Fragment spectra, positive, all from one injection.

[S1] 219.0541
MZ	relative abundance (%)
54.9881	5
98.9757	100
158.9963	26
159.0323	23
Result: Likely metal adduct ion. Retention time: 0.1 min.

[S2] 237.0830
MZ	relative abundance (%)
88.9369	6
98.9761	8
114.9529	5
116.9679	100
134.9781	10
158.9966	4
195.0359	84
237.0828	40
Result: Likely calcium adduct ion: CaC8H21O3S+. Retention time: 0.1 min.

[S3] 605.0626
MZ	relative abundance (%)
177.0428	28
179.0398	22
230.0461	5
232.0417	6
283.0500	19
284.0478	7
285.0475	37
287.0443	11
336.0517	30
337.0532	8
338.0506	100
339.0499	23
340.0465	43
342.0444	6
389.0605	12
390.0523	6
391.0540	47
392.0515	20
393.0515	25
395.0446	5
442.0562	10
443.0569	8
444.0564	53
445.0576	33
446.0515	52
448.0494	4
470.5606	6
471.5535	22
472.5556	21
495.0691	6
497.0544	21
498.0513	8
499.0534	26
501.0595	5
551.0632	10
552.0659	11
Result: Likely inorganic or metal-containing ion. A better scan would help confirm this. Retention time: 0.3 min.

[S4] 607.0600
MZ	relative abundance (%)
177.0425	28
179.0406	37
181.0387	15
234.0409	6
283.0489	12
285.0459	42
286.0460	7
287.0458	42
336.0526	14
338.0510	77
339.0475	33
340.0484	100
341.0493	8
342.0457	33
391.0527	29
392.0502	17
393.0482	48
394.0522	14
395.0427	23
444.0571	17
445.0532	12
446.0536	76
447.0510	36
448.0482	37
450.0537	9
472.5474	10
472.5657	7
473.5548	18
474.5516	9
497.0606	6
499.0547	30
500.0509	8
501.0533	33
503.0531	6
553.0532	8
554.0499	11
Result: Likely inorganic or metal-containing ion. A better scan would help confirm this. Retention time: 0.4 min.

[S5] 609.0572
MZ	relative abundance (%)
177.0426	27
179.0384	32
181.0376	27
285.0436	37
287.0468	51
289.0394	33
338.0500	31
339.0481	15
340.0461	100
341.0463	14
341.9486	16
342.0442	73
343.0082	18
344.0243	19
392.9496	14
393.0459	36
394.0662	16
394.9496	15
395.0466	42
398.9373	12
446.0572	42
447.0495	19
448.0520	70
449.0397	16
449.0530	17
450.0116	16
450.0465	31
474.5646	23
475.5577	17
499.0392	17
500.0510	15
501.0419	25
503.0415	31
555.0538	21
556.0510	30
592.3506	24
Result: Likely inorganic or metal-containing ion. A better scan would help confirm this. Retention time: 0.4 min.

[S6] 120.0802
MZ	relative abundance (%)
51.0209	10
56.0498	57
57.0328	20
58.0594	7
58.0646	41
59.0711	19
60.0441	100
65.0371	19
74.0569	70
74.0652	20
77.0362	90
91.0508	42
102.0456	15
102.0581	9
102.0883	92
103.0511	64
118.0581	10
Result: Low-mass fragments fit 56.0498 C3H6N+. Retention time: 0.4 min.

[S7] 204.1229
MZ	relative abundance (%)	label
60.0796	3	C3H10N+
85.0291	62	C4H5O2+
120.9650	9
121.9705	5
144.1025	6	C7H14NO2+ (C2H4O2 lost)
145.0519	11
204.1230	100	C9H18NO4+ precursor
Result: Composition C9H18NO4+; not identified further. A better scan would help confirm this. Retention time: 0.4 min.

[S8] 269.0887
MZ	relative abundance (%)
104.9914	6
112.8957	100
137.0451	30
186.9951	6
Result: Composition C10H13N4O5+; not identified further. Some main peaks are unassigned, so the spectrum may be mixed. Retention time: 0.4 min.

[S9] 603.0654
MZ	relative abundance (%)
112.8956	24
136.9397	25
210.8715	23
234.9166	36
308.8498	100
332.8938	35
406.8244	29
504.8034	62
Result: Likely inorganic or metal-containing ion. Retention time: 0.4 min.

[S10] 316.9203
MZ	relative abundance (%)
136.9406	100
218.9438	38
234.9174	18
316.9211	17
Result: Likely salt cluster ion: C4H9O8PNaK2+. Retention time: 0.4 min.

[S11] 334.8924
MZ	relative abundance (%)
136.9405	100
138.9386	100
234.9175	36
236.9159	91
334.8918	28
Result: Likely inorganic or metal-containing ion. Retention time: 0.4 min.

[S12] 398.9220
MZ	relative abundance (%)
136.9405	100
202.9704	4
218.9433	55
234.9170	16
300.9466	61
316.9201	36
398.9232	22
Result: Likely inorganic or metal-containing ion. Retention time: 0.4 min.

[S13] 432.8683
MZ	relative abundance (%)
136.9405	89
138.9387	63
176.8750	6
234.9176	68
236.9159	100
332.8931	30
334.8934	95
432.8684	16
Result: Likely inorganic or metal-containing ion. Retention time: 0.4 min.

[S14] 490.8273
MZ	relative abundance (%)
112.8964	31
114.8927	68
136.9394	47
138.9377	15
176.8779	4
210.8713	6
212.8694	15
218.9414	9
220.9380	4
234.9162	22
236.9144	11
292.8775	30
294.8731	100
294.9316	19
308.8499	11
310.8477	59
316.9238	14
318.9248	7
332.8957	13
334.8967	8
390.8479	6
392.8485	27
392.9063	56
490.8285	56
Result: Likely inorganic or metal-containing ion. Retention time: 0.4 min.

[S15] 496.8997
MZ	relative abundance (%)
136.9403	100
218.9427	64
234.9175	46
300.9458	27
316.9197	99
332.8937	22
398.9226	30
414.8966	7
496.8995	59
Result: Likely inorganic or metal-containing ion. Retention time: 0.4 min.

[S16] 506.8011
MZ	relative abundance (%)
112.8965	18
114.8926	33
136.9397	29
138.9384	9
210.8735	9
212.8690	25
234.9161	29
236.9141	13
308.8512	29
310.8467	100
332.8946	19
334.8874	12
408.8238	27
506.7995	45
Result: Likely inorganic or metal-containing ion. Retention time: 0.4 min.

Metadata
Organism or sample type: Mus musculus
Sample: method: QTOF positive mode; material: sciatic nerve; strain: BTBR; treatment: control diet; time: 36 weeks of age; genotype: wild type
Dataset: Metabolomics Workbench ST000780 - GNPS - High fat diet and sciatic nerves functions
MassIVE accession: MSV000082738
